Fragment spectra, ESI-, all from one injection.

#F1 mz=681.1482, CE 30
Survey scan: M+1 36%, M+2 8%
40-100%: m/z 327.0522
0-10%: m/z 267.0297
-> Ion formula probably C33H29O16-. This scan alone may not settle the call. RT 3.5 min.

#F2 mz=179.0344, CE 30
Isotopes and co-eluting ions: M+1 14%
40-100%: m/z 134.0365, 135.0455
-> Composition C9H7O4-; not identified further. Possibly formed in the source. (p = 0.91). RT 3.4 min.
Peak assignments: 134.0365 C8H6O2-•; 135.0455 C8H7O2-

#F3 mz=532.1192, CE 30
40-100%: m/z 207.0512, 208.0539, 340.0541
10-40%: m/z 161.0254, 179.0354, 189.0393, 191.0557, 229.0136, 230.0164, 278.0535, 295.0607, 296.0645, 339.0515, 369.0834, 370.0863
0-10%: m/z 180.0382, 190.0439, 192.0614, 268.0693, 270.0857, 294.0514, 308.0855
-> Ion formula probably C25H23O13-. What was isolated is the M+1 isotope of that ion. (p = 0.90). RT 3.6 min.

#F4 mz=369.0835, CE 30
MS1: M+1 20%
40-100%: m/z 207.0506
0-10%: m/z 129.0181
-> Likely formula C16H18O10 ([M-H]-, ion C16H17O10-). (p = 1.00). RT 3.4 min.
Possible structures for C16H18O10 [M-H]- (probability): O=C(C=Cc1ccc(O)c(O)c1)OC1CC(O)(C(=O)O)C(O)C(O)C1O 0.12; O=C(C=Cc1ccc(O)c(O)c1)OC1C(O)C(O)CC(O)(C(=O)O)C1O (in silico) 0.06; none of these 0.82
Peak assignments: 207.0506 C7H11O7-

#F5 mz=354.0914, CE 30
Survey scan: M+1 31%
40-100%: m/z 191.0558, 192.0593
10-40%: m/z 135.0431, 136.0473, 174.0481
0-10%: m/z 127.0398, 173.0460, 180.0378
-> Composition C16H17O9-; not identified further. What was isolated is the M+1 isotope of that ion. RT 3.4 min.

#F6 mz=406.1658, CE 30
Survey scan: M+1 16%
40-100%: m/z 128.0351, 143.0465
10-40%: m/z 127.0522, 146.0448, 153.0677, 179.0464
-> Tentatively CCCCCC(O)SCC(NC(=O)CCC(N)C(=O)O)C(=O)NCC(=O)O or a related isomer (C16H29N3O7S, [M-H]-). Likely class: Carboxylic acids and derivatives. (p = 0.51). RT 3.6 min.
Peak assignments: 128.0351 C5H6NO3-; 143.0465 C5H7N2O3-; 146.0448 C5H8NO4-; 179.0464 C8H7N2O3-

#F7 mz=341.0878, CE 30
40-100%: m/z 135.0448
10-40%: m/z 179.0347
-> [M-H]- of C15H18O9; probably Caffeic acid hexoside, O=C(C=Cc1ccc(O)c(O)c1)OC1OC(CO)C(O)C(O)C1O or a near isomer. (p = 0.81). RT 3.4 min.
Possible structures for C15H18O9 [M-H]- (probability): Caffeic acid hexoside, O=C(C=Cc1ccc(O)c(O)c1)OC1OC(CO)C(O)C(O)C1O 0.13; O=C(C=Cc1ccc(O)c(O)c1)OC1C(O)C(O)C(O)C(O)C1O 0.05; O=CC(OC(=O)C=Cc1ccc(O)c(O)c1)C(O)C(O)C(O)CO 0.05; Glucocaffeic acid, O=C(O)C=Cc1ccc(OC2OC(CO)C(O)C(O)C2O)c(O)c1 0.04; Caffeic acid 3-glucoside, O=C(O)C=Cc1ccc(O)c(OC2OC(CO)C(O)C(O)C2O)c1 0.03; none of these 0.70
Peak assignments: 135.0448 C8H7O2-; 179.0347 C9H7O4-

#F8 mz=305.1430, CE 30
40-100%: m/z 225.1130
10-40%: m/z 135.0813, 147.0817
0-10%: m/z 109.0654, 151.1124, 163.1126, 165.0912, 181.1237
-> Ranked ion formulas (unconfirmed): C14H25O5S-, score 0.87. Top candidate: [M-H]- of C14H26O5S. Under C14H25O5S-: peaks explained: 225.1130 C12H17O4-, 181.1237 C11H17O2-, 163.1126 C11H15O-, 151.1124 C10H15O-, 147.0817 C10H11O-, 135.0813 C9H11O-, 109.0654 C7H9O-. The spectrum may be mixed. RT 3.5 min.

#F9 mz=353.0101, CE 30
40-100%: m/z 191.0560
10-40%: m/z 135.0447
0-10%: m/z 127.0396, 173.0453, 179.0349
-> Ranked ion formulas (unconfirmed): C13H11N2O6P2-, score 0.32. The spectrum may be mixed. RT 3.2 min.

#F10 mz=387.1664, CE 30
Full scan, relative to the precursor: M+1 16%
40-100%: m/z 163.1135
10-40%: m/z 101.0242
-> Tentatively 12:4+3O fatty acyl hexoside, O=C(O)CC1CCC(=O)C1CC=CCCOC1OC(CO)C(O)C(O)C1O or a related isomer (C18H28O9, [M-H]-). Likely class: Fatty Acyls. This scan alone may not settle the call. (p = 0.57). RT 3.5 min.
Possible structures for C18H28O9 [M-H]- (probability): 12:4+3O fatty acyl hexoside, O=C(O)CC1CCC(=O)C1CC=CCCOC1OC(CO)C(O)C(O)C1O 0.10; CC=CC(CC1C(=O)CCC1CC(=O)O)OC1OC(CO)C(O)C(O)C1O 0.03; none of these 0.87
Peak assignments: 101.0242 C4H5O3-; 163.1135 C11H15O-

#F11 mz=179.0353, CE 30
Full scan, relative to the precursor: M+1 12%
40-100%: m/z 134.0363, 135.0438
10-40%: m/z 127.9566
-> [M-H]- of C9H8O4; probably Caffeic acid, O=C(O)C=Cc1ccc(O)c(O)c1 or a near isomer. (p = 0.84). RT 3.5 min.
Possible structures for C9H8O4 [M-H]- (probability): Caffeic acid, O=C(O)C=Cc1ccc(O)c(O)c1 0.37; none of these 0.63
Peak assignments: 134.0363 C8H6O2-•

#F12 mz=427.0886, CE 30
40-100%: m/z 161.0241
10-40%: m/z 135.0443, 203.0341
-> Likely formula C18H20O12 ([M-H]-, ion C18H19O12-). (p = 0.86). RT 3.3 min.
Possible structures for C18H20O12 [M-H]- (probability): O=C(O)CC(=O)OCC1OC(OC(=O)C=Cc2ccc(O)c(O)c2)C(O)C(O)C1O (in silico) 0.15; none of these 0.85
Peak assignments: 135.0443 C8H7O2-; 161.0241 C9H5O3-; 203.0341 C11H7O4-

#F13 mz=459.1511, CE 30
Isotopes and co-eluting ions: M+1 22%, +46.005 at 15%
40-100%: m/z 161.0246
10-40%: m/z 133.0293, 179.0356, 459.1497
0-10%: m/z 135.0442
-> Tentatively CC(O)(CO)C(O)COC1OC(COC(=O)C=Cc2ccc(O)c(O)c2)C(O)C(O)C1O or a related isomer (C20H28O12, [M-H]-). (p = 0.51). RT 3.5 min.
Peak assignments: 133.0293 C8H5O2-; 135.0442 C8H7O2-; 161.0246 C9H5O3-; 179.0356 C9H7O4-; 459.1497 precursor

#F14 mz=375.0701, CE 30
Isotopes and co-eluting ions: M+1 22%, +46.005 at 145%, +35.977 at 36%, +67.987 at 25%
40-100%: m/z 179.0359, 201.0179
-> Ion formula probably C16H14F3O7-. Another ion of the same compound would help confirm this. RT 3.4 min.

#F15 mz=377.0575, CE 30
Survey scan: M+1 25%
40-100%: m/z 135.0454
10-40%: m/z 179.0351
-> Likely formula C14H18O10S ([M-H]-, ion C14H17O10S-). This scan alone may not settle the call. (p = 0.91). RT 3.4 min.
Possible structures for C14H18O10S [M-H]- (probability): CC(=O)c1ccc(OC2OC(CO)C(O)C(OS(=O)(=O)O)C2O)cc1 (in silico) 0.04; CC(=O)c1ccc(OC2OC(COS(=O)(=O)O)C(O)C(O)C2O)cc1 (in silico) 0.03; CC(=O)c1ccc(OC2OC(CO)C(O)C(O)C2OS(=O)(=O)O)cc1 (in silico) 0.03; none of these 0.90
Peak assignments: 135.0454 C8H7O2-; 179.0351 C9H7O4-

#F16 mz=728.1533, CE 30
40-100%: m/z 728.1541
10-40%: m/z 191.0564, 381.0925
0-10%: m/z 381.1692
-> Ion formula probably C23H36N7O14P2S-. This scan alone may not settle the call. (p = 0.73). RT 3.3 min.
Possible structures for C23H37N7O14P2S [M-H]- (probability): 3'-dephospho-acetyl-coenzyme A, CC(=O)SCCNC(=O)CCNC(=O)C(O)C(C)(C)COP(=O)(O)OP(=O)(O)OCC1OC(n2cnc3c(N)ncnc32)C(O)C1O 0.29; CSC(=O)CCCNC(=O)CCNC(=O)C(O)C(C)(C)OP(=O)(O)OP(=O)(O)OCC1OC(n2cnc3c(N)ncnc32)C(O)C1O 0.06; none of these 0.65

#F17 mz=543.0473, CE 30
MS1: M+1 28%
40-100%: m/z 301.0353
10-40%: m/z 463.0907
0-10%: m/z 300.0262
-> Likely formula C21H20O15S ([M-H]-, ion C21H19O15S-). Likely class: Flavonoids. (p = 0.99). RT 3.4 min.
Peak assignments: 301.0353 C15H9O7-

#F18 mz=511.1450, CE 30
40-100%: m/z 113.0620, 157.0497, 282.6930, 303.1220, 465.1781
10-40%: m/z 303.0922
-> Likely formula C22H26O11 ([M+HCOO]-, ion C23H27O13-). This scan alone may not settle the call. (p = 0.77). RT 3.4 min.
Possible structures for C22H26O11 [M+HCOO]- (probability): COc1cc(C2Oc3cc(O)cc(OC4OC(CO)C(O)C(O)C4O)c3CC2O)ccc1O (in silico) 0.13; Symplocoside, COc1cc(C2Oc3cc(OC4OC(CO)C(O)C(O)C4O)cc(O)c3CC2O)ccc1O 0.07; COc1ccc(C2Oc3cc(OC4OC(CO)C(O)C(O)C4O)cc(O)c3CC2O)cc1O 0.03; none of these 0.77
Peak assignments: 157.0497 C7H9O4-; 303.0922 C9H19O11-; 303.1220 C17H19O5-

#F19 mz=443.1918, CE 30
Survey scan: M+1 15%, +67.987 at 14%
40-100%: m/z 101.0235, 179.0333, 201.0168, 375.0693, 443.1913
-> Composition C21H31O10-; not identified further. This scan alone may not settle the call. RT 3.4 min.

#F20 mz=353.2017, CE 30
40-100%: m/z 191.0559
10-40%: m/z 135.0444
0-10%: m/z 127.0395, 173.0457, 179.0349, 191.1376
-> Ranked ion formulas (unconfirmed): C16H33O6S-, score 0.49. The spectrum may be mixed. RT 3.4 min.

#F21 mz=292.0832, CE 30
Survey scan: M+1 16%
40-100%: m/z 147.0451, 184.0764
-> Ion formula probably C14H14NO6-. (p = 0.76). RT 3.4 min.
Peak assignments: 147.0451 C9H7O2-; 184.0764 C12H10NO-

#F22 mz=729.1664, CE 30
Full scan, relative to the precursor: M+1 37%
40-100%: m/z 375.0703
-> Composition C32H34NaO18-; not identified further. Another ion of the same compound would help confirm this. (p = 0.98). RT 3.5 min.

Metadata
Organism or sample type: Ipomoea batatas
Acquired on: Shimadzu LCMS-9030
Study design: Leaf metabolite profiles of four sweet potato cultivars grown in a randomized block trial in South Africa were compared by untargeted LC-MS. The aim was to find biochemical differences between cultivars.
This injection: method: reversed-phase C18, negative mode, Shimadzu LCMS-9030 qTOF; extract: 80% methanol; strain: Blesbok; material: leaves; sample source: leaves Biological Replication
Data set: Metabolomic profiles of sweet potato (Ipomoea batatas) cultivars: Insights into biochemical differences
